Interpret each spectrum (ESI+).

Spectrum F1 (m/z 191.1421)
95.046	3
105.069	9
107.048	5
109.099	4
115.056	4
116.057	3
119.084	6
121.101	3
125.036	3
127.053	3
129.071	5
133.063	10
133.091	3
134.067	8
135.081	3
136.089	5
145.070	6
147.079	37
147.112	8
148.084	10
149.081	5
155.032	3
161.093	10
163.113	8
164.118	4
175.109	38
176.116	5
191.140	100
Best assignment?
By mass alone: 135.081 C9H11O+, 121.101 C9H13+. Formula: undetermined. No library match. RT = 4.6 min

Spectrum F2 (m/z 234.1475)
95.084	12	C7H11+ (loss of C7H9NO2)
107.049	100	C7H7O+ (loss of C7H13NO)
107.070	17
107.997	12
108.053	18
124.085	8
128.103	8
134.038	9
134.093	6
151.034	13
151.069	11
152.030	6
153.030	9
159.116	10	C12H15+ (loss of C2H5NO2)
168.907	7
199.149	6
206.077	10
218.084	10
232.198	6
Best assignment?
Tentative composition C14H20NO2+. This scan alone may not settle the call. Estimated probability 0.73. RT = 4.7 min

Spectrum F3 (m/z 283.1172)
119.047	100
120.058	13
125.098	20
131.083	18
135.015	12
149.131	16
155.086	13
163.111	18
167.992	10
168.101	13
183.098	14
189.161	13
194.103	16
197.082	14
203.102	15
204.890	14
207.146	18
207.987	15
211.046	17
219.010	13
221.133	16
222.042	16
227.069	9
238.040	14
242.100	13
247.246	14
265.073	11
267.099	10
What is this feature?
Tentative composition C14H19O6+. Much of the strong signal is not assigned to this ion. RT = 4.7 min

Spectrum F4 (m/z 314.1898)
104.967	7
105.055	6
122.101	5
134.103	3
141.049	2
143.085	3
147.043	4
157.101	6	C12H13+ (loss of C11H11N)
166.982	4
176.111	6
196.125	5
203.025	4
203.102	4
205.944	3
207.049	4
216.056	3
221.133	3
231.087	6
232.111	100	C17H14N+ (loss of C6H10)
233.115	19
234.115	5
239.938	3
279.058	3
280.020	5
283.281	3
294.310	5
312.322	6
Annotation?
Tentative composition C23H24N+. Estimated probability 0.57. RT = 4.8 min

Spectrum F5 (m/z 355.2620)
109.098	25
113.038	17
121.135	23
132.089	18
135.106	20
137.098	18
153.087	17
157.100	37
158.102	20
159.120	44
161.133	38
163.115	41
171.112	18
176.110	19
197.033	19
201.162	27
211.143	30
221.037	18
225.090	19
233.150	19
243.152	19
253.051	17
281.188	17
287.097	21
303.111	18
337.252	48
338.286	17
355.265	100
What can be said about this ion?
Tentative composition C24H35O2+. Much of the strong signal is not assigned to this ion. RT = 4.9 min

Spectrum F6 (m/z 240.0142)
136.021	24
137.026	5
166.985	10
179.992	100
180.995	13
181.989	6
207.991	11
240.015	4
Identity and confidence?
Mass differences fit C2H4O2 to 179.992. Candidate ion formulas, none certain: C10H10NO2S2+ (score 0.60, explains 58%). Top candidate: [M+H]+ of C10H9NO2S2. Assuming C10H10NO2S2+: fragments: 179.992 C8H6NS2+, 136.021 C7H6NS+. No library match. RT = 4.9 min

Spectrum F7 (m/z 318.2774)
109.106	4
123.065	5
133.099	4
137.135	5
145.101	11	C11H13+ (loss of C10H23NO)
147.115	6
148.996	3
149.093	4
151.114	3
155.087	3
164.119	4
167.993	3
183.117	5
193.062	3
195.017	4
197.064	3
197.134	7
203.144	12	C14H19O+ (loss of C7H17N)
211.144	4
215.144	5
219.173	100	C15H23O+ (loss of C6H13N)
220.178	22
225.092	9
253.198	8
254.201	4
256.223	4
271.204	9
276.051	3
What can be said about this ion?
Tentative composition C21H36NO+. Estimated probability 0.75. RT = 5.0 min

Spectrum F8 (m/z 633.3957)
99.042	8
147.044	7	C9H7O2+
173.137	7
175.148	8	C13H19+
217.157	20	C15H21O+
219.161	9
232.114	7
250.798	14
272.130	11
274.133	9
283.099	9	C17H15O4+
317.206	13
318.200	7
337.177	7	C22H25O3+
371.160	9
393.254	7
425.350	10
450.143	7
458.035	10
463.254	8
469.220	8
471.345	100	C30H47O4+ (loss of C6H10O5)
472.347	45
472.435	8
473.345	16
499.967	7
557.990	8
583.201	8
Identity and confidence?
Ion C36H57O9+, likely [M+H]+ of C36H56O9; structure open. This scan alone may not settle the call. Estimated probability 0.90. RT = 5.0 min.
Possible structures for C36H56O9 [M+H]+ (probability): 0.19 CC1(C(=O)OC2OC(CO)C(O)C(O)C2O)CCC2(C)CCC3(C)C(=CC(=O)C4C5(C)CCC(O)C(C)(C)C5CCC43C)C2C1 | 0.12 CC1(C)CCC2(C(=O)OC3OC(CO)C(O)C(O)C3O)CCC3(C)C(=CC(=O)C4C5(C)CCC(O)C(C)(C)C5CCC43C)C2C1 | 0.69 none of these

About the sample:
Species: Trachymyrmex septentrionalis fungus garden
Instrument: maXis
Study design: Fungus garden extracts from Trachymyrmex septentrionalis ant colonies were profiled by LC-MS/MS to test an ion identity networking workflow. The design is observational across colonies, with methanol blanks and a standard mix.
Sample metadata: latitude and longitude as deposited: 32.88 N, 81.95 W; extract: dichloromethane-methanol 2:1; method: reverse phase C18, ESI positive, maXis Q-TOF; material: fungus garden
Study: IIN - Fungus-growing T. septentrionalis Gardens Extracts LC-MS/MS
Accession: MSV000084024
